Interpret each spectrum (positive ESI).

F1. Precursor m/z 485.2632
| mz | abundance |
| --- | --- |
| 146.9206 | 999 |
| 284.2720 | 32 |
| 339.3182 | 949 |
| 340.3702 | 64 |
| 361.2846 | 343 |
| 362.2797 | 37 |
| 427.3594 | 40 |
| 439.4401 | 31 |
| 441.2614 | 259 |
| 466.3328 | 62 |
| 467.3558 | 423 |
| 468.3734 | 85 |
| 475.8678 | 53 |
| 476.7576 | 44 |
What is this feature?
Composition C23H43NaO7P+; not identified further. This scan alone may not settle the call. Retention 470 s.

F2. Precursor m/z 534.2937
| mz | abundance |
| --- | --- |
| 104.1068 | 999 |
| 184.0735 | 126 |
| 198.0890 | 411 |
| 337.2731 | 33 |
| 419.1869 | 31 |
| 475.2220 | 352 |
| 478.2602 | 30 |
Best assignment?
Tentatively the lipid LPC 16:0 (C24H50NO7P, [M+K]+). Retention 461 s.
Annotated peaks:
m/z 104.1068 C5H14NO+
m/z 475.2220 C21H41KO7P+ (loss of C3H9N)

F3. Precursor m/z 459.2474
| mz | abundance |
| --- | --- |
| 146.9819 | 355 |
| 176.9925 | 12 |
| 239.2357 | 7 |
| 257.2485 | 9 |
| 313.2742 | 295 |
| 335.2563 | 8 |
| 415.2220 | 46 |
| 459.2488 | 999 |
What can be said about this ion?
Tentatively C=COP(=O)(O)OCC(O)COC(=O)CCCCCCCCCCCCCCC or a related isomer (C21H41O7P, [M+Na]+). Class: Glycerophospholipids. Retention 454 s.
Annotated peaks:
m/z 146.9819 C2H5NaO4P+
m/z 313.2742 C19H37O3+ (loss of C2H4NaO4P)
m/z 415.2220 C19H37NaO6P+ (loss of C2H4O)
m/z 459.2488 C21H41NaO7P+ (precursor)
Structure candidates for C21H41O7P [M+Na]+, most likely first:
C=COP(=O)(O)OCC(O)COC(=O)CCCCCCCCCCCCCCC: 25%
CCCCCCCCCCCCCCCC(=O)OCC(O)COP1(=O)OCCO1 (in silico): 10%
none of these: 65%

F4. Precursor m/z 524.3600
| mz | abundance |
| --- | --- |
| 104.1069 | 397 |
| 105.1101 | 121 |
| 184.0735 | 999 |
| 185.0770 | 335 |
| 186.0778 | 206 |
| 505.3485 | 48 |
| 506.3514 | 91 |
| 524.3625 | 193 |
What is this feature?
Ion formula probably C26H53NO7P+. What was isolated is the M+2 isotope of that ion. Retention 465 s.

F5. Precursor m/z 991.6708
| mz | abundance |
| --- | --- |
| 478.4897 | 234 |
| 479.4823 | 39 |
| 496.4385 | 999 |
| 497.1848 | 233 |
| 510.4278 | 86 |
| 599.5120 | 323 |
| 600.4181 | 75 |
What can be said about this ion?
Composition C48H101N2O14P2+; not identified further. This scan alone may not settle the call. Retention 450 s.
Annotated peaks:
m/z 510.4278 C27H61NO5P+
m/z 600.4181 C29H64NO7P2+

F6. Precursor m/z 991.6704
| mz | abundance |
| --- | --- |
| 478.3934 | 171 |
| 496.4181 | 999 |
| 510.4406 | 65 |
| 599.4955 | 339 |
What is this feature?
Composition C48H101N2O14P2+; not identified further. This scan alone may not settle the call. Retention 458 s.

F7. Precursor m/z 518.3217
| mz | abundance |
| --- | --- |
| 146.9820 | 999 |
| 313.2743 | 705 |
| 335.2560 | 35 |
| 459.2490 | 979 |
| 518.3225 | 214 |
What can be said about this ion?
Tentatively the lipid LPC 16:0 (C24H50NO7P, [M+Na]+). Retention 433 s.
Annotated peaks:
m/z 146.9820 C2H5NaO4P+
m/z 313.2743 C19H37O3+
m/z 459.2490 C21H41NaO7P+ (loss of C3H9N)
m/z 518.3225 C24H50NNaO7P+ (precursor)

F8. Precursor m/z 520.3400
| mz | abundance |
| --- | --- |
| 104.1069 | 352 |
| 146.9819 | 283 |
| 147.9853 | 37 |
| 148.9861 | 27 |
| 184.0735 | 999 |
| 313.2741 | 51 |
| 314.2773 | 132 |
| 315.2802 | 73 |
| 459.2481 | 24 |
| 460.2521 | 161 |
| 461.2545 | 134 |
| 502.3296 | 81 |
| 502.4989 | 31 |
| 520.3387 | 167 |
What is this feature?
Tentatively the lipid LPC 18:2 (C26H50NO7P, [M+H]+). Retention 434 s.
Annotated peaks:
m/z 104.1069 C5H14NO+
m/z 184.0735 C5H15NO4P+
m/z 313.2741 C19H37O3+
m/z 502.3296 C26H49NO6P+ (loss of H2O)
m/z 520.3387 C26H51NO7P+ (precursor)

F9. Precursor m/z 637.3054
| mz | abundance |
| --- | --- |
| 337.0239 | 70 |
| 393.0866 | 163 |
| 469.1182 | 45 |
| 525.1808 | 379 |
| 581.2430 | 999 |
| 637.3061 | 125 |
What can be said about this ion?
Ion formula probably C33H51O8P2+. Another ion of the same compound would help confirm this. Retention 482 s.
Annotated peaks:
m/z 337.0239 C11H15O8P2+
m/z 393.0866 C15H23O8P2+
m/z 469.1182 C21H27O8P2+ (loss of C12H24)
m/z 525.1808 C25H35O8P2+ (loss of C8H16)
m/z 581.2430 C29H43O8P2+ (loss of C4H8)
m/z 637.3061 C33H51O8P2+ (precursor)

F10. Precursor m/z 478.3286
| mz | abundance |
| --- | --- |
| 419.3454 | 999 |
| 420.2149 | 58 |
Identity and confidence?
Composition C24H49NO6P+; not identified further. This scan alone may not settle the call. Retention 450 s.

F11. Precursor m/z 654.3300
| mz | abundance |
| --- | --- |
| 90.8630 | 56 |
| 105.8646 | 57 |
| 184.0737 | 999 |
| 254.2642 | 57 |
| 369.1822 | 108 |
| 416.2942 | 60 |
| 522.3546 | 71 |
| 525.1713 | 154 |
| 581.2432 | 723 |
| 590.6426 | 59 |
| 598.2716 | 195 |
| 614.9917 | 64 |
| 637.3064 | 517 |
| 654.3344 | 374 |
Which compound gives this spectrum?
Ion formula probably C33H54NO8P2+. Retention 483 s.
Annotated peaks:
m/z 184.0737 C5H15NO4P+
m/z 369.1822 C19H30O5P+
m/z 581.2432 C29H43O8P2+ (loss of C4H11N)
m/z 598.2716 C29H46NO8P2+ (loss of C4H8)
m/z 637.3064 C33H51O8P2+ (loss of NH3)
m/z 654.3344 C33H54NO8P2+ (precursor)

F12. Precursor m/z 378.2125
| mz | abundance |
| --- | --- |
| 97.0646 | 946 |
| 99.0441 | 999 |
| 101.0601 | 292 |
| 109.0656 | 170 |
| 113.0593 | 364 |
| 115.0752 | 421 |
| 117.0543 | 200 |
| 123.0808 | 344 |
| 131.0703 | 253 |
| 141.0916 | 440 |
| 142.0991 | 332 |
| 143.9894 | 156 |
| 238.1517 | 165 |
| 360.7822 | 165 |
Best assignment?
Ion formula probably C17H32NO8+. The call may need more than this one scan. Retention 443 s.
Annotated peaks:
m/z 97.0646 C6H9O+
m/z 99.0441 C5H7O2+
m/z 101.0601 C5H9O2+
m/z 109.0656 C7H9O+
m/z 113.0593 C6H9O2+
m/z 115.0752 C6H11O2+
m/z 117.0543 C5H9O3+
m/z 123.0808 C8H11O+
m/z 131.0703 C6H11O3+
m/z 141.0916 C8H13O2+

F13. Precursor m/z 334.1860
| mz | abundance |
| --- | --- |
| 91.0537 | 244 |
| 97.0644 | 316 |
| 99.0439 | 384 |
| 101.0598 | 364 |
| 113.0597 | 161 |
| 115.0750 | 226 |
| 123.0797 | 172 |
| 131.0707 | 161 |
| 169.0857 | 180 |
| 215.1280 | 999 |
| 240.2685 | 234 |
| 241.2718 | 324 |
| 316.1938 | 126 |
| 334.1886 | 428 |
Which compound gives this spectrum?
Ion formula probably C15H28NO7+. This scan alone may not settle the call. Retention 448 s.
Annotated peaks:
m/z 91.0537 C7H7+
m/z 97.0644 C6H9O+
m/z 99.0439 C5H7O2+
m/z 101.0598 C5H9O2+
m/z 113.0597 C6H9O2+
m/z 115.0750 C6H11O2+
m/z 123.0797 C8H11O+
m/z 131.0707 C6H11O3+
m/z 169.0857 C9H13O3+ (loss of C6H15NO4)
m/z 215.1280 C11H19O4+ (loss of C4H9NO3)
m/z 334.1886 C15H28NO7+ (precursor)

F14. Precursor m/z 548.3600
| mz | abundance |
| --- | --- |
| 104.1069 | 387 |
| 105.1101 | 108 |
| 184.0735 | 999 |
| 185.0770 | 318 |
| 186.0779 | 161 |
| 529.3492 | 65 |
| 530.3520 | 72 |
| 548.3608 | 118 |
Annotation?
Tentatively the lipid LPC 20:3 (C28H52NO7P, [M+H]+). What was isolated is the M+2 isotope of that ion. Retention 436 s.

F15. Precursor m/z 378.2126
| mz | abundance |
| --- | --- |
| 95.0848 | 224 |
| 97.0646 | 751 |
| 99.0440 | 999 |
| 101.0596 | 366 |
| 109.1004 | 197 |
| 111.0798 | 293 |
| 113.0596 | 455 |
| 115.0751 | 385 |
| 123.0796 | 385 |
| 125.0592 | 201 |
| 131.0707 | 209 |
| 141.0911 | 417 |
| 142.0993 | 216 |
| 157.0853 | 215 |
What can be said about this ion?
Ion formula probably C17H32NO8+. This scan alone may not settle the call. Retention 431 s.
Annotated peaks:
m/z 95.0848 C7H11+
m/z 97.0646 C6H9O+
m/z 99.0440 C5H7O2+
m/z 101.0596 C5H9O2+
m/z 109.1004 C8H13+
m/z 111.0798 C7H11O+
m/z 113.0596 C6H9O2+
m/z 115.0751 C6H11O2+
m/z 123.0796 C8H11O+
m/z 125.0592 C7H9O2+
m/z 131.0707 C6H11O3+
m/z 141.0911 C8H13O2+
m/z 157.0853 C8H13O3+

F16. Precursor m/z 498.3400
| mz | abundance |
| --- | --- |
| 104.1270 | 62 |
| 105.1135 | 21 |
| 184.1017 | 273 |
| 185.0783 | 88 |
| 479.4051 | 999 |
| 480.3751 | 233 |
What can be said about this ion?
Ion formula probably C27H48NO7+. This scan alone may not settle the call. Much of the strong signal is not assigned to this ion. Retention 452 s.

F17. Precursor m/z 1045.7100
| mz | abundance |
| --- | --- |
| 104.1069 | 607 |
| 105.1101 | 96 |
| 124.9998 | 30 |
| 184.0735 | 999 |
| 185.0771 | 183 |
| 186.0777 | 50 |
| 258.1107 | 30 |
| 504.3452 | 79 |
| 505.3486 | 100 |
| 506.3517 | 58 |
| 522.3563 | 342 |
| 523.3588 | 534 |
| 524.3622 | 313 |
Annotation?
Composition C52H105N2O14P2+; not identified further. What was isolated is the M+2 isotope of that ion. Retention 470 s.

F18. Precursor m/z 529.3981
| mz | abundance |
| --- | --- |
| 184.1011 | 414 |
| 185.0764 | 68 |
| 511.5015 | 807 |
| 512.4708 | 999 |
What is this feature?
Ion formula probably C32H53N2O4+. This scan alone may not settle the call. Much of the strong signal is not assigned to this ion. Retention 470 s.

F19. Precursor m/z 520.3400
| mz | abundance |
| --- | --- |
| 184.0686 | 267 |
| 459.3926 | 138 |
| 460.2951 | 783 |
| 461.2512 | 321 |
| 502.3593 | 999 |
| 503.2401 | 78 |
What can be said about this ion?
Composition C26H51NO7P+; not identified further. This scan alone may not settle the call. Much of the strong signal is not assigned to this ion. Retention 434 s.

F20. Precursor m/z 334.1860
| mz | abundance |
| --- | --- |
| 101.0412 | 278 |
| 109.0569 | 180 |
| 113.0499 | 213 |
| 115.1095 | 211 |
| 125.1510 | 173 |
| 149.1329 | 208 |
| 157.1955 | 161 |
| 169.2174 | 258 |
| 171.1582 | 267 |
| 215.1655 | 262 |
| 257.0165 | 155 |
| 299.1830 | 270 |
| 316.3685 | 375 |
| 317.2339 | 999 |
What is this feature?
Composition C15H28NO7+; not identified further. This scan alone may not settle the call. Much of the strong signal is not assigned to this ion. Retention 448 s.

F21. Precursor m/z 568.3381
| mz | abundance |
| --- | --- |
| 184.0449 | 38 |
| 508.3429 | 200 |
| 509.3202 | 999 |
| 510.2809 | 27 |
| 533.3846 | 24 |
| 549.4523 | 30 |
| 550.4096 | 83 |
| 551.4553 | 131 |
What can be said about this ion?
Ion formula probably C28H52NNaO7P+. This scan alone may not settle the call. Retention 445 s.

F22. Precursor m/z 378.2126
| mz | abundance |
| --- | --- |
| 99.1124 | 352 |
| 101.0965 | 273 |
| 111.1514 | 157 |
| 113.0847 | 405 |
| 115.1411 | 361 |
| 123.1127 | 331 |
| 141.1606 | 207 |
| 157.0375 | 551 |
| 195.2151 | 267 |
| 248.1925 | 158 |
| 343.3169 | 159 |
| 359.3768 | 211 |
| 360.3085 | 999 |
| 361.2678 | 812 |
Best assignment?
Ion formula probably C17H32NO8+. This scan alone may not settle the call. Much of the strong signal is not assigned to this ion. Retention 432 s.

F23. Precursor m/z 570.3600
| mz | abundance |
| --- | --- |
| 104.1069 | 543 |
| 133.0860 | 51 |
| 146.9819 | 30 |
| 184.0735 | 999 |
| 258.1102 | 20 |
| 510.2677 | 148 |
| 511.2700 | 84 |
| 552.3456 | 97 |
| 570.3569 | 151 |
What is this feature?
Fragments with one fitting formula: 133.0860 C6H13O3+, 104.1069 C5H14NO+. Possible markers: 104.1069 (choline). No formula scored well. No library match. Retention 440 s.

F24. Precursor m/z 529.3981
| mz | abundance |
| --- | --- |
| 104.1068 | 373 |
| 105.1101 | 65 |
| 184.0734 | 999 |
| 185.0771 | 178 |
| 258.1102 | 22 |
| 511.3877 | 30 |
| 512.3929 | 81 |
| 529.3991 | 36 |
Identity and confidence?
Fragments with one fitting formula: 104.1068 C5H14NO+. Possible markers: 104.1068 (choline). Tentative formulas, best first: C25H58N2O7P+ (score 0.41, explains 88%). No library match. Retention 469 s.

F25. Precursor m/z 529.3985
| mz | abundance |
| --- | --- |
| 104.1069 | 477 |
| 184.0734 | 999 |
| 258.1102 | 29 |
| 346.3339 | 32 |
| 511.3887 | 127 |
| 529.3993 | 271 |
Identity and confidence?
Precursor loses H2O to 511.3887. Tentative formulas, best first: C32H53N2O4+ (score 0.67, explains 89%); C25H58N2O7P+ (score 0.30, explains 100%). Top candidate: [M+H]+ of C32H52N2O4. Assuming C32H53N2O4+: peaks explained: 511.3887 C32H51N2O3+, 104.1069 C5H14NO+. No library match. Retention 472 s.

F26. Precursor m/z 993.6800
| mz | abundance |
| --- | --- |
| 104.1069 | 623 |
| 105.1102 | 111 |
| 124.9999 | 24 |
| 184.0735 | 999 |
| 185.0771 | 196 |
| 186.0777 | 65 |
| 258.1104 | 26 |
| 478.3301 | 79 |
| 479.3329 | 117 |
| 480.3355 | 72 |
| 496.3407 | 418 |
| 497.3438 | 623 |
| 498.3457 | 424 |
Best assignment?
Ion formula probably C48H101N2O14P2+. What was isolated is the M+2 isotope of that ion. Retention 452 s.

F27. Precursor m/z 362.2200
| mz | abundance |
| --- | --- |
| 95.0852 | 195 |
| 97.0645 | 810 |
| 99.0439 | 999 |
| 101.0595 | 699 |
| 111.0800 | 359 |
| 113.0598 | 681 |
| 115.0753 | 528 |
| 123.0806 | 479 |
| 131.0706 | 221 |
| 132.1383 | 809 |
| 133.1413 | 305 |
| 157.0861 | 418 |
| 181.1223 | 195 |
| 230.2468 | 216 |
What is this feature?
Fragments with one fitting formula: 157.0861 C8H13O3+, 132.1383 C7H18NO+, 131.0706 C6H11O3+, 123.0806 C8H11O+, 115.0753 C6H11O2+, 113.0598 C6H9O2+, 99.0439 C5H7O2+, 95.0852 C7H11+. No formula scored well. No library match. Retention 428 s.

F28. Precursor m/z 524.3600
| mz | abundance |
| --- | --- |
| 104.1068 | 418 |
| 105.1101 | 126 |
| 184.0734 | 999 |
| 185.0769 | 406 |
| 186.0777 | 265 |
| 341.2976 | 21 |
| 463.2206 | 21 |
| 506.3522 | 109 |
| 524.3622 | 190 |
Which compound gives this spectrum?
Ion formula probably C26H53NO7P+. What was isolated is the M+2 isotope of that ion. Retention 475 s.

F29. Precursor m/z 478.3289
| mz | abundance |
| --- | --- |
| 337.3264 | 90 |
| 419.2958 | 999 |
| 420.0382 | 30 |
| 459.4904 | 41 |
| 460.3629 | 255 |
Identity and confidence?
Composition C24H49NO6P+; not identified further. This scan alone may not settle the call. Retention 438 s.

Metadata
Species: Homo sapiens
Instrument: LTQ Velos ETD
Sample: clinical group: reference population, no known metabolic disease; material: blood plasma; method: LC-MS/MS lipidomics positive mode
Title: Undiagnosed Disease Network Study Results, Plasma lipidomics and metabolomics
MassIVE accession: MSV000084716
